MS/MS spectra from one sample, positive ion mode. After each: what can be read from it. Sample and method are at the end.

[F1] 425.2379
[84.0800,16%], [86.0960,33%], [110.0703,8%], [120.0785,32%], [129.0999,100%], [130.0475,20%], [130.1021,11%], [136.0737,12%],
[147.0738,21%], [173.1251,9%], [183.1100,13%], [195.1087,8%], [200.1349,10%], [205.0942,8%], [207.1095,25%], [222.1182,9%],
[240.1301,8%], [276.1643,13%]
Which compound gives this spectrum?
By mass alone: 86.0960 C5H12N+, 84.0800 C5H10N+. Observed at 2.9 min.

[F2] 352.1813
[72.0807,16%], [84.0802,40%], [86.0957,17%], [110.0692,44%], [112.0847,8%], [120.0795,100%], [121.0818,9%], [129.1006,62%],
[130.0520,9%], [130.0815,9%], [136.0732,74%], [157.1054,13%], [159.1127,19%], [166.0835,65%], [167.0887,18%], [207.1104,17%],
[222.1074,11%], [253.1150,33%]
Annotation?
By mass alone: 86.0957 C5H12N+, 84.0802 C5H10N+, 72.0807 C4H10N+. Observed at 2.8 min.

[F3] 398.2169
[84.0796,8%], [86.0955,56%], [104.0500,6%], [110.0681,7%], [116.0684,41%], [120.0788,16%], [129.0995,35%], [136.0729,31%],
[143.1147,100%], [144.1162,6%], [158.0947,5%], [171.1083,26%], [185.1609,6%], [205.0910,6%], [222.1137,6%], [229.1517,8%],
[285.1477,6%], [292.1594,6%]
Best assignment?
By mass alone: 104.0500 C7H6N+, 86.0955 C5H12N+. Observed at 3.3 min.

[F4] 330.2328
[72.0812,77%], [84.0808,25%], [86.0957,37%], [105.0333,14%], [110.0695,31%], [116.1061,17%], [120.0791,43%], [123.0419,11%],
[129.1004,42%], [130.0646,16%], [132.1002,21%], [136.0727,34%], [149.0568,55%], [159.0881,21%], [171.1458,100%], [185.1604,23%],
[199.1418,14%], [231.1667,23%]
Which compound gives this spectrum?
By mass alone: 130.0646 C9H8N+, 86.0957 C5H12N+, 84.0808 C5H10N+, 72.0812 C4H10N+. Observed at 2.9 min.

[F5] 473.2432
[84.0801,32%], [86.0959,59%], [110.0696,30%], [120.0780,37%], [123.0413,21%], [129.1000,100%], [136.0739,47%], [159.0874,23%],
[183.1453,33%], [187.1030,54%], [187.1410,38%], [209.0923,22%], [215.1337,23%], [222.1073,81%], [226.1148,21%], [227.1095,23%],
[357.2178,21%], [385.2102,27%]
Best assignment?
By mass alone: 86.0959 C5H12N+, 84.0801 C5H10N+. Observed at 2.9 min.

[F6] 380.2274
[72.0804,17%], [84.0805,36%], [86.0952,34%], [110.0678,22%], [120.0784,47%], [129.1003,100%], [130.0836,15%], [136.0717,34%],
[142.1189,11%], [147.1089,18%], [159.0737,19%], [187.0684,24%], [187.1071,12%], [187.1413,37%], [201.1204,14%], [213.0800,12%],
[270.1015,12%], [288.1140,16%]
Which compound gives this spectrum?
By mass alone: 84.0805 C5H10N+, 72.0804 C4H10N+. Observed at 2.9 min.

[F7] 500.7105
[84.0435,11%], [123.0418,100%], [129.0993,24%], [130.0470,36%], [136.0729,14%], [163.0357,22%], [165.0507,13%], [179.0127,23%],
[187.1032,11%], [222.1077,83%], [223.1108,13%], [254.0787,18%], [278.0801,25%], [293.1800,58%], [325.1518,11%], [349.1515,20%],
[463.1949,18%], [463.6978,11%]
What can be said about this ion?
Unknown. Observed at 3.0 min.

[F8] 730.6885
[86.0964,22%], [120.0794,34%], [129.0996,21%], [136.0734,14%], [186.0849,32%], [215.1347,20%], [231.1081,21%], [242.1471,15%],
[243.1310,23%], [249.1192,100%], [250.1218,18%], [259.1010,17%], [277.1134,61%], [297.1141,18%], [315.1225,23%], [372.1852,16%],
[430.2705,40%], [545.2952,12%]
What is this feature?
By mass alone: 86.0964 C5H12N+. Observed at 3.4 min.

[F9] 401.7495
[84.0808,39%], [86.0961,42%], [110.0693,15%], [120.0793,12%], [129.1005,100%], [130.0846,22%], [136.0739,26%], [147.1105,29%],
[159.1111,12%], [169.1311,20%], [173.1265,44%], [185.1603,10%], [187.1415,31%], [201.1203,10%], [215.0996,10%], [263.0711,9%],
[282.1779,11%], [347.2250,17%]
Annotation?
By mass alone: 86.0961 C5H12N+, 84.0808 C5H10N+. Observed at 2.7 min.

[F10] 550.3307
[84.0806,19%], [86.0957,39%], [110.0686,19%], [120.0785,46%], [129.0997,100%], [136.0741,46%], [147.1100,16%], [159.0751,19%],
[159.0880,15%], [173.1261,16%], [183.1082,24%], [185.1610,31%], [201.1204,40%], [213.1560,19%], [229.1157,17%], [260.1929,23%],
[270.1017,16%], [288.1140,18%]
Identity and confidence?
By mass alone: 86.0957 C5H12N+, 84.0806 C5H10N+. Observed at 3.4 min.

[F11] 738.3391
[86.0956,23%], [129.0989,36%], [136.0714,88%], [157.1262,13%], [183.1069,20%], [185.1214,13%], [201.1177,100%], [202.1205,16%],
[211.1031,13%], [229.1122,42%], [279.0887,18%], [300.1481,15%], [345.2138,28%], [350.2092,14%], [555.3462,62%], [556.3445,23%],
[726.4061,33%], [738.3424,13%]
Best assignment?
By mass alone: 86.0956 C5H12N+. Observed at 3.3 min.

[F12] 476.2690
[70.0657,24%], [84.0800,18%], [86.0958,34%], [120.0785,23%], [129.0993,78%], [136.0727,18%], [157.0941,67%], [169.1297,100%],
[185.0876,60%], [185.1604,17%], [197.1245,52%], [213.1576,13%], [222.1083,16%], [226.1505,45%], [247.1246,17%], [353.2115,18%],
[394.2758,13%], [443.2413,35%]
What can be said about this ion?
By mass alone: 86.0958 C5H12N+, 84.0800 C5H10N+, 70.0657 C4H8N+. Observed at 3.0 min.

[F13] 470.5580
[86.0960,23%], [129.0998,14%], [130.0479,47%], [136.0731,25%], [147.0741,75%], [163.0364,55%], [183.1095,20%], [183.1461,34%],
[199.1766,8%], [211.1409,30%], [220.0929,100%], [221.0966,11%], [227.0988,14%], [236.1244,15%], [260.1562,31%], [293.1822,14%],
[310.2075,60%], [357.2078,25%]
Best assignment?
By mass alone: 86.0960 C5H12N+. Observed at 2.8 min.

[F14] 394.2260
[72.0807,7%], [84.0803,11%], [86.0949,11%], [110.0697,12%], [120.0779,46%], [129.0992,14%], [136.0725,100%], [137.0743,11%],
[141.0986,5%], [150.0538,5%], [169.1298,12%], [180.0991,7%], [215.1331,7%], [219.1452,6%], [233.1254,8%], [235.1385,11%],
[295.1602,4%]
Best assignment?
By mass alone: 84.0803 C5H10N+, 72.0807 C4H10N+. Observed at 3.1 min.

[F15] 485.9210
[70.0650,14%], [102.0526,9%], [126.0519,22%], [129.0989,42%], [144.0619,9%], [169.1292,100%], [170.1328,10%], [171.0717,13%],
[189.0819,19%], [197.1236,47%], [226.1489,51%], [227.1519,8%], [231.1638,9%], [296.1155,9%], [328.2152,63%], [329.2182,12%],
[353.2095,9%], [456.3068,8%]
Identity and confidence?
By mass alone: 70.0650 C4H8N+. Observed at 3.2 min.

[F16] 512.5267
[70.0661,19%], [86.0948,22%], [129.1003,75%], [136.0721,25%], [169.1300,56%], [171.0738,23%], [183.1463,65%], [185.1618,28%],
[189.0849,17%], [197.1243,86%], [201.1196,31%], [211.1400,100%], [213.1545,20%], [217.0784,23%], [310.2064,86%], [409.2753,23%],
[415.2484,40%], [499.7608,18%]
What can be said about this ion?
By mass alone: 70.0661 C4H8N+. Observed at 3.0 min.

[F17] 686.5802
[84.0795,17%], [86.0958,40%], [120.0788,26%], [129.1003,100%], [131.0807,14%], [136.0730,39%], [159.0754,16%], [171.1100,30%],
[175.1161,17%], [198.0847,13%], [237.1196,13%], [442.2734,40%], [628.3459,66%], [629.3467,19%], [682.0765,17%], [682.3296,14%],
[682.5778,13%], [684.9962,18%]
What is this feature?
By mass alone: 131.0807 C5H11N2O2+, 86.0958 C5H12N+. Observed at 3.4 min.

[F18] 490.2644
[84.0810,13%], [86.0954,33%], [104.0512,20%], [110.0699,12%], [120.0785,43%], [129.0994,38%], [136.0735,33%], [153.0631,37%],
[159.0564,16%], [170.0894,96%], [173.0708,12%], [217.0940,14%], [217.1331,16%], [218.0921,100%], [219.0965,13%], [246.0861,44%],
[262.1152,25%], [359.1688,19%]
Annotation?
By mass alone: 86.0954 C5H12N+, 84.0810 C5H10N+. Observed at 3.4 min.

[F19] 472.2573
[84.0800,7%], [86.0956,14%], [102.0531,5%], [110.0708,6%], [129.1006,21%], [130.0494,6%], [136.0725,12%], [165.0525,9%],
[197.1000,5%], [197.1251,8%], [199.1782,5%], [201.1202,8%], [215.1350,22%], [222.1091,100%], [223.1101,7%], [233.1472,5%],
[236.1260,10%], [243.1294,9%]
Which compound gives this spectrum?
By mass alone: 130.0494 C5H8NO3+, 110.0708 C5H8N3+, 86.0956 C5H12N+, 84.0800 C5H10N+. Observed at 2.8 min.

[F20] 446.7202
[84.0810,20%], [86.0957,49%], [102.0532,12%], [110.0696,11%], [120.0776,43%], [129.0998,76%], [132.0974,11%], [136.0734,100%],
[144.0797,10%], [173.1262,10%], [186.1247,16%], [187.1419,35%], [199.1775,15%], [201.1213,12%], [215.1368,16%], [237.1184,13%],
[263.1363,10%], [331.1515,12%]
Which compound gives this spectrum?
By mass alone: 86.0957 C5H12N+, 84.0810 C5H10N+. Observed at 3.4 min.

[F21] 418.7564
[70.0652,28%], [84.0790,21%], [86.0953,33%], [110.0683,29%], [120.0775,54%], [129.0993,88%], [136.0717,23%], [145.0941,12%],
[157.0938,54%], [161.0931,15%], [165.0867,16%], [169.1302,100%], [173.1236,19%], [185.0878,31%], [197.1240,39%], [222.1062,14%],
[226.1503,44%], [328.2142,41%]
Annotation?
By mass alone: 86.0953 C5H12N+, 70.0652 C4H8N+. Observed at 3.2 min.

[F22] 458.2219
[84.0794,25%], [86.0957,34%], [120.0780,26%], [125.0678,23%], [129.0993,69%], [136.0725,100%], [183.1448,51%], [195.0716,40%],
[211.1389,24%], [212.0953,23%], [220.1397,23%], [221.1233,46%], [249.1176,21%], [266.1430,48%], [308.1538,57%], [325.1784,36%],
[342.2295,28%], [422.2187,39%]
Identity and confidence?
By mass alone: 86.0957 C5H12N+. Observed at 3.2 min.

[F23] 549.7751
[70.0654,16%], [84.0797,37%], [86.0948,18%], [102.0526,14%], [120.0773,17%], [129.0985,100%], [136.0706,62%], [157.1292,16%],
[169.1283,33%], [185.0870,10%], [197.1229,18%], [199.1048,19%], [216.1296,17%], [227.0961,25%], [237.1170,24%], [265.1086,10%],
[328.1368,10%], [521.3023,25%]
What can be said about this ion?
By mass alone: 84.0797 C5H10N+, 70.0654 C4H8N+. Observed at 3.4 min.

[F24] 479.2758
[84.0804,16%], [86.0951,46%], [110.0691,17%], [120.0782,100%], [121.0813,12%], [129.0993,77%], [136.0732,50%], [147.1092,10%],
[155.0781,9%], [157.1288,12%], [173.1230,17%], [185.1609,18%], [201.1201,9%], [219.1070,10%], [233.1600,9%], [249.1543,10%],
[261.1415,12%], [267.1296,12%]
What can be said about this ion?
By mass alone: 84.0804 C5H10N+. Observed at 3.1 min.

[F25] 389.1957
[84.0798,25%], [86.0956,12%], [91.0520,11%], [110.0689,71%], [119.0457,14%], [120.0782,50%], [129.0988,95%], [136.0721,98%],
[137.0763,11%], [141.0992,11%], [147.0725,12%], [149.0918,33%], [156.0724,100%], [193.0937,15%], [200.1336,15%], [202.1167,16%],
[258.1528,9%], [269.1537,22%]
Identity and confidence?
By mass alone: 149.0918 C5H13N2O3+, 86.0956 C5H12N+, 84.0798 C5H10N+. Observed at 3.2 min.

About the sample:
Species: Solanum tuberosum
MS platform: maXis
Preparation in this study: C18 reversed-phase UHPLC on a Bruker maXis Impact, positive polarity, LC-MS and LC-MS/MS.
Sample: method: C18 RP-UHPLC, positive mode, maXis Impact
Study: Food potato 2018
Tags: Food, potato
Accession: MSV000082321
